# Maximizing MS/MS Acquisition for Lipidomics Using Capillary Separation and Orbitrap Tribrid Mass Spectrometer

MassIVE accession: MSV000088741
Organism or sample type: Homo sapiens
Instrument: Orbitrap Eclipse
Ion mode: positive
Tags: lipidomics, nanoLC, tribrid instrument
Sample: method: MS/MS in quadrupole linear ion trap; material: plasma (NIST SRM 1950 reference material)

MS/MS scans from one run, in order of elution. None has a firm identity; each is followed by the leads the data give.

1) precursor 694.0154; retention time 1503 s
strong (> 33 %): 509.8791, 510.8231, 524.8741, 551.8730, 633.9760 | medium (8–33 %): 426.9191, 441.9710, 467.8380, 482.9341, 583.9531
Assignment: Reads as inorganic or metal-containing ion. Estimated probability 0.65.

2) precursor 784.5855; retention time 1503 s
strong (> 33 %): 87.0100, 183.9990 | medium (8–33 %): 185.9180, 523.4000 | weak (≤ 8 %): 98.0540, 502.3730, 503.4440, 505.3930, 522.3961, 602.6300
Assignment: Ion formula probably C44H83NO8P+.

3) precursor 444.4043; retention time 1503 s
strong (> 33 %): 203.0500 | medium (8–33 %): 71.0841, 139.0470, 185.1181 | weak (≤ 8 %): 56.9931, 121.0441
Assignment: Ion formula C26H54NO4+; adduct and structure open. A better scan would help confirm this.

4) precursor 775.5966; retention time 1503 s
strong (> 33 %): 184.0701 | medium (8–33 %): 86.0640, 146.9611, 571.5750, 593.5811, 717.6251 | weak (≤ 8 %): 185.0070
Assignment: Ion formula probably C42H84N2O8P+.

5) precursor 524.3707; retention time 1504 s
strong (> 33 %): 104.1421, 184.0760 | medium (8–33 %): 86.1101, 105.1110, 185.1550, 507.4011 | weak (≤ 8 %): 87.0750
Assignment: Ion formula C26H55NO7P+; adduct and structure open.

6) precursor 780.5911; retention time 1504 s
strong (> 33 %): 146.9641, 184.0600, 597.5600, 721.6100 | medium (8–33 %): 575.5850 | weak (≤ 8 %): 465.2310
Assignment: Ion formula probably C45H83NO7P+.
Peaks: 184.0600: C8H10NO4+; 597.5600: C41H73O2+

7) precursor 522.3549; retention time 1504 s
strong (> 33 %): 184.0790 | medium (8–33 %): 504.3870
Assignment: Ion formula C26H53NO7P+; adduct and structure open. A better scan would help confirm this. Much of the strong signal is not assigned to this ion.

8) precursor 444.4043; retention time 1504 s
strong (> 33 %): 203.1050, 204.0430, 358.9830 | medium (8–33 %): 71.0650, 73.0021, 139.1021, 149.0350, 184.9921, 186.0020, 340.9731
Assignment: Ion formula C26H54NO4+; adduct and structure open. A better scan would help confirm this. Much of the strong signal is not assigned to this ion.

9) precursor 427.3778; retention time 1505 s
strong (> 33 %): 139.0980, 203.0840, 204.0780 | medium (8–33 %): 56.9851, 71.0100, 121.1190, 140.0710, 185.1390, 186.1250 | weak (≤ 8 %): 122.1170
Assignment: Ion formula probably C26H51O4+.

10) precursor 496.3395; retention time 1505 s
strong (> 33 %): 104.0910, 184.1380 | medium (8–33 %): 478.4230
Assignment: Ion formula probably C24H51NO7P+.

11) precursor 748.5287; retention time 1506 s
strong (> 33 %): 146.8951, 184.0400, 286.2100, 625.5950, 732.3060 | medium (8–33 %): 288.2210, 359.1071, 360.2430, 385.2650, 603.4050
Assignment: Ion formula probably C43H75NO7P+. A better scan would help confirm this. Much of the strong signal is not assigned to this ion.

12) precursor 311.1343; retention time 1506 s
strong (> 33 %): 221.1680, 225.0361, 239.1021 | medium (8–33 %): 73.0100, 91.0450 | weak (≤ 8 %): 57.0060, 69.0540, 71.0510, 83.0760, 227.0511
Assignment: Reads as siloxane background ion. A better scan would help confirm this. Estimated probability 0.93.

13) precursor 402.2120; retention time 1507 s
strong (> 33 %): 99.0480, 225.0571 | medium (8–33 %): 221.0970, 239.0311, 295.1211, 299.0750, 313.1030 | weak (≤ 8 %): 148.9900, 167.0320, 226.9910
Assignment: Reads as siloxane background ion. A better scan would help confirm this. Estimated probability 0.93.

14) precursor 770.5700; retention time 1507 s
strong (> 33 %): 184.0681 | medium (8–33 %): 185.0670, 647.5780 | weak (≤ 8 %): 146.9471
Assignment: Ion formula C43H81NO8P+; adduct and structure open. Much of the strong signal is not assigned to this ion.

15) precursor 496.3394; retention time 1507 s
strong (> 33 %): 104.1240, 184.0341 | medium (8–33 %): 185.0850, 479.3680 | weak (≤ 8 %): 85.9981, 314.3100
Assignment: Ion formula probably C24H51NO7P+. A better scan would help confirm this. Much of the strong signal is not assigned to this ion.

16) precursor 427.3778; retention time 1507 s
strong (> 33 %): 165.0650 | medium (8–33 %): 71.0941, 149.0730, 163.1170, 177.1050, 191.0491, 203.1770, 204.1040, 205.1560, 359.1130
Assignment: Ion formula C26H51O4+; adduct and structure open. A better scan would help confirm this. Much of the strong signal is not assigned to this ion.

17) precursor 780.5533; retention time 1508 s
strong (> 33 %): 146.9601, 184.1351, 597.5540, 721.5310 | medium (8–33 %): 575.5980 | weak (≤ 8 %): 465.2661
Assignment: Ion formula probably C44H79NO8P+.

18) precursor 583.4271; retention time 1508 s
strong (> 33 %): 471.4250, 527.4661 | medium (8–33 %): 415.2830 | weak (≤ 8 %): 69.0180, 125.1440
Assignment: Ion formula probably C37H60O3P+. A better scan would help confirm this. Much of the strong signal is not assigned to this ion.

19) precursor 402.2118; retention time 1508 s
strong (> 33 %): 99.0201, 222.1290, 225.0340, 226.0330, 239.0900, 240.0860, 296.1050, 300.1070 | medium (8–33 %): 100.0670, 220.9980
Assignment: Ion formula probably C19H32NO8+. A better scan would help confirm this. Much of the strong signal is not assigned to this ion.

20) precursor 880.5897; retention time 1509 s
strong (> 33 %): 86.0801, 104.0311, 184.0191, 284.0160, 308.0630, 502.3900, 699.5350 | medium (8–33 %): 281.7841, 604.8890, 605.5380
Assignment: Ion formula probably C45H87NO13P+. A better scan would help confirm this.

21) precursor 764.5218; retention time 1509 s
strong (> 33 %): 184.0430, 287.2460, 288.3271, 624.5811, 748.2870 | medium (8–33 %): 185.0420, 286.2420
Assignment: Ion formula probably C43H75NO8P+. A better scan would help confirm this. Much of the strong signal is not assigned to this ion.

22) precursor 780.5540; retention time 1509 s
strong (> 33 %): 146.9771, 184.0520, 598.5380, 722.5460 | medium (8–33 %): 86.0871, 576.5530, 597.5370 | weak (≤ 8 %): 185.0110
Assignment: Ion formula probably C44H79NO8P+. Estimated probability 0.55.
Peaks: 597.5370: C37H74O3P+; 598.5380: C36H72NO5+; 722.5460: C42H77NO6P+ (C2H2O2 lost)

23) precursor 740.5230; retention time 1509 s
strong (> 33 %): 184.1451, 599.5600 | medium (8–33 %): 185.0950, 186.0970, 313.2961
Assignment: Ion formula probably C41H75NO8P+. Class: Glycerophospholipids. Estimated probability 0.82.
Peaks: 185.0950: C13H13O+

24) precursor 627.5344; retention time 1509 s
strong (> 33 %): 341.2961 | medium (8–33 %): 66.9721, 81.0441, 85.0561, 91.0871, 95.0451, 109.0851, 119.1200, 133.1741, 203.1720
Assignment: Ion formula C41H71O4+; adduct and structure open. A better scan would help confirm this. Much of the strong signal is not assigned to this ion.

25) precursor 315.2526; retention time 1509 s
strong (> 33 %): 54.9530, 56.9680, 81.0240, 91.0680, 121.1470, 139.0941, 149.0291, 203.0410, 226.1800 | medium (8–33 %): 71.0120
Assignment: Ion formula probably C18H35O4+. A better scan would help confirm this. Much of the strong signal is not assigned to this ion.

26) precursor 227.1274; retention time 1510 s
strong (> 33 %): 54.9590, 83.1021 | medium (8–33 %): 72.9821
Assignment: Ion formula probably C12H19O4+. A better scan would help confirm this. Much of the strong signal is not assigned to this ion.

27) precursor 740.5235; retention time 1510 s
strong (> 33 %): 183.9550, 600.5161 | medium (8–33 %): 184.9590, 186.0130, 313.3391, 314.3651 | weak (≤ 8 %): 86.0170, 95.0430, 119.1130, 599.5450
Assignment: Ion formula probably C41H75NO8P+.

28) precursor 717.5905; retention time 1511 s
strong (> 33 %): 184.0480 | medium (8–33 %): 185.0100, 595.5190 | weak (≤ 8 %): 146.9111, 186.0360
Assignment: Ion formula probably C40H82N2O6P+.

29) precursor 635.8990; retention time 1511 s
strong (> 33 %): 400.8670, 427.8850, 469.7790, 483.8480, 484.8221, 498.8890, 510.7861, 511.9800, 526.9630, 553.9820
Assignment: Reads as inorganic or metal-containing ion. Estimated probability 0.65.

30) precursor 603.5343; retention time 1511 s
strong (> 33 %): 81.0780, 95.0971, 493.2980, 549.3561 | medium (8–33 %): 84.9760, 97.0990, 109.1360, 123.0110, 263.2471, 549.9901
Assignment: Ion formula probably C39H71O4+. A better scan would help confirm this. Much of the strong signal is not assigned to this ion.
